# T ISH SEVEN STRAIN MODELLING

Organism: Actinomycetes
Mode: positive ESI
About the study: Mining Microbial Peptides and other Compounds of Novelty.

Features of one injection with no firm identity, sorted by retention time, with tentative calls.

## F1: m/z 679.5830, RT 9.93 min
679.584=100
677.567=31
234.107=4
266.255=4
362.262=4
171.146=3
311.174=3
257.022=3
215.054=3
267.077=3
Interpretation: Tentative composition C42H79O6+. This scan alone may not settle the call.

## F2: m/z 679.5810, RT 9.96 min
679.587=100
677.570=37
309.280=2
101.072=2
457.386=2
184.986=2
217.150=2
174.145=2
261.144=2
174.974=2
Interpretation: Tentative composition C42H79O6+. This scan alone may not settle the call.

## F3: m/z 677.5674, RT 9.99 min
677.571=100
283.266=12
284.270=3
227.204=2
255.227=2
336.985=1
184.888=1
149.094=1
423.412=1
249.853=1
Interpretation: Tentative composition C42H77O6+. This scan alone may not settle the call.

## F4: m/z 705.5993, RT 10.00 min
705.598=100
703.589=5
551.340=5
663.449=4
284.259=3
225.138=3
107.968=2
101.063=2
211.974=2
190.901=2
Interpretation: Tentative composition C42H82NaO6+. Another ion of the same compound would help confirm this.

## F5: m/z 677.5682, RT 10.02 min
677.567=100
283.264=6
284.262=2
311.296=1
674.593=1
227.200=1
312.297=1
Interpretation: Tentative composition C42H77O6+. This scan alone may not settle the call.

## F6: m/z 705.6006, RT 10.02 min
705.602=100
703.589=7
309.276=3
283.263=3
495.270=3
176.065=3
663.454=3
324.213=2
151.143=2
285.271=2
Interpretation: Tentative composition C42H82NaO6+. Another ion of the same compound would help confirm this.

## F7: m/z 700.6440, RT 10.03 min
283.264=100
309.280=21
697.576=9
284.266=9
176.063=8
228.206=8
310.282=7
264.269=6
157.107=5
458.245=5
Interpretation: Tentative composition C42H86NO6+. Estimated probability 0.81.

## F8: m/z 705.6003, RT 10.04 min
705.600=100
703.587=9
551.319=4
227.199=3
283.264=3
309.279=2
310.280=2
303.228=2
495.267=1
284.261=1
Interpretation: Tentative composition C42H82NaO6+. Another ion of the same compound would help confirm this.

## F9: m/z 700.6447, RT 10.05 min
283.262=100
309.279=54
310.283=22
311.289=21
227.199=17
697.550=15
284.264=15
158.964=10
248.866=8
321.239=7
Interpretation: Assigned ions: 321.239 C20H33O3+, 309.279 C20H37O2+, 283.262 C18H35O2+, 227.199 C14H27O2+. Tentative composition C42H86NO6+. Estimated probability 0.82.

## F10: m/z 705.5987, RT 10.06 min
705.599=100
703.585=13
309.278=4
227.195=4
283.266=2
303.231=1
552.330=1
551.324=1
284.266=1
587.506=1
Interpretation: Tentative composition C42H82NaO6+. Another ion of the same compound would help confirm this.

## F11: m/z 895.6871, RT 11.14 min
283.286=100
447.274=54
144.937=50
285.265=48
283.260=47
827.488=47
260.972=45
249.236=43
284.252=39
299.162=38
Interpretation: Tentative composition C50H96NaO11+. Another ion of the same compound would help confirm this.

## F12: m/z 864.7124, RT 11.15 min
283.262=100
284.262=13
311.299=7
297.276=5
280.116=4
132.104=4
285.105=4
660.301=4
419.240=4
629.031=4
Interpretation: Tentative composition C55H94NO6+.

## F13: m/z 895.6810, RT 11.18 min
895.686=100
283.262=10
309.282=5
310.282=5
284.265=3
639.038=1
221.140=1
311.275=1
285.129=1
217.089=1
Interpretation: Tentative composition C50H96NaO11+. Another ion of the same compound would help confirm this.

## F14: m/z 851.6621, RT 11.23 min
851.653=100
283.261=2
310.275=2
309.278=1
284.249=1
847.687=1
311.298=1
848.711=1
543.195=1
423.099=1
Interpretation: Tentative composition C48H92NaO10+. Another ion of the same compound would help confirm this.

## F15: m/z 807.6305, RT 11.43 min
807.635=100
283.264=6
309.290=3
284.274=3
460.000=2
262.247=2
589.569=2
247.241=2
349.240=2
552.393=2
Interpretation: Tentative composition C46H88NaO9+. Another ion of the same compound would help confirm this.

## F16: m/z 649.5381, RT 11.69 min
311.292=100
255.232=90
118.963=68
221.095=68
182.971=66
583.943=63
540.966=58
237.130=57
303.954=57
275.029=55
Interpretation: Tentative composition C38H74NaO6+. Another ion of the same compound would help confirm this.

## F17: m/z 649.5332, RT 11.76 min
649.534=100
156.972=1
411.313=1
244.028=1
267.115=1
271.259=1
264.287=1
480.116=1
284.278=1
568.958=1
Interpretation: Tentative composition C38H74NaO6+. Another ion of the same compound would help confirm this.

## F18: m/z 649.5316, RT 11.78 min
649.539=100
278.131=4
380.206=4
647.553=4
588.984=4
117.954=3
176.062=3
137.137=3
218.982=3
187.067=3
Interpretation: Tentative composition C38H74NaO6+. Another ion of the same compound would help confirm this.

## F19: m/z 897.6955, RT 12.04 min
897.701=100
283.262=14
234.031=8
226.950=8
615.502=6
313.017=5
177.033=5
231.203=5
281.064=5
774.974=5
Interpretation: Tentative composition C50H98NaO11+. Another ion of the same compound would help confirm this.

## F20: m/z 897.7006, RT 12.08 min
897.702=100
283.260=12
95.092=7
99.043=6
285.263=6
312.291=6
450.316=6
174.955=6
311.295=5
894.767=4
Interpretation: Tentative composition C50H98NaO11+. Another ion of the same compound would help confirm this.

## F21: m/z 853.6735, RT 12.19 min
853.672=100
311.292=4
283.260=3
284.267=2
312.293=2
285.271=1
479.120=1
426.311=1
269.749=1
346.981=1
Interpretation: Tentative composition C50H93O10+.

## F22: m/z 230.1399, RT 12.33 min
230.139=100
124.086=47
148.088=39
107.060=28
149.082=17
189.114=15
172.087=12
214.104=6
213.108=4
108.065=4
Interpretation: Tentative composition C12H16N5+. Another ion of the same compound would help confirm this. Estimated probability 0.52.

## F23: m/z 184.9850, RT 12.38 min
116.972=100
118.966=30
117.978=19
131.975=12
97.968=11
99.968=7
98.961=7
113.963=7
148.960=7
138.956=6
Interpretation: Likely inorganic or metal-containing ion. Estimated probability 0.80.

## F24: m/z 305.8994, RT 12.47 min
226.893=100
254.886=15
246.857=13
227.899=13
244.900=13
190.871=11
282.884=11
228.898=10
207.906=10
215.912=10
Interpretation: Likely inorganic or metal-containing ion. This scan alone may not settle the call. Estimated probability 0.78.

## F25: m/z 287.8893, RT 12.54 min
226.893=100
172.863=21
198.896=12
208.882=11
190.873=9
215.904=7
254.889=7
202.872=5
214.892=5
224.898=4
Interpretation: Likely inorganic or metal-containing ion. Estimated probability 0.80.

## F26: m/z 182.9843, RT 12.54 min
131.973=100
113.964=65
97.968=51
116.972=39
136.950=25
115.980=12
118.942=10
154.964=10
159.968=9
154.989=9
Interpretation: Likely inorganic or metal-containing ion. Estimated probability 0.80.

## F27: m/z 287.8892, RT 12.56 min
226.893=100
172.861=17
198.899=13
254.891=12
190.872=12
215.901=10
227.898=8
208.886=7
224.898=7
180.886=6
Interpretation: Likely inorganic or metal-containing ion. Estimated probability 0.80.

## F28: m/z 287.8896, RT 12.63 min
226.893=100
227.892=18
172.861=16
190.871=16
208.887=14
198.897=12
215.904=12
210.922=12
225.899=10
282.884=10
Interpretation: Likely inorganic or metal-containing ion. Estimated probability 0.80.

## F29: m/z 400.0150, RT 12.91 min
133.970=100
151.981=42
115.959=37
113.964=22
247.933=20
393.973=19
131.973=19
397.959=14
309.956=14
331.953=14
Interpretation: Likely inorganic or metal-containing ion. Estimated probability 0.80.

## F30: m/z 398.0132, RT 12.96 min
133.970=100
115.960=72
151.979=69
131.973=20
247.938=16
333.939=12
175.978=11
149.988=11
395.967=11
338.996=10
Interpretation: Likely inorganic or metal-containing ion. Estimated probability 0.80.

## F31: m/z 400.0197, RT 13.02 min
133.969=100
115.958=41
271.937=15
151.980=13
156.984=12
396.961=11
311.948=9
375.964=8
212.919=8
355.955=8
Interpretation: Likely inorganic or metal-containing ion. This scan alone may not settle the call. Estimated probability 0.78.

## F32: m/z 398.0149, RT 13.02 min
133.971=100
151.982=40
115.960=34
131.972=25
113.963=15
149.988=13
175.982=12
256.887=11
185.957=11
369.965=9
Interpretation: Likely inorganic or metal-containing ion. Estimated probability 0.80.
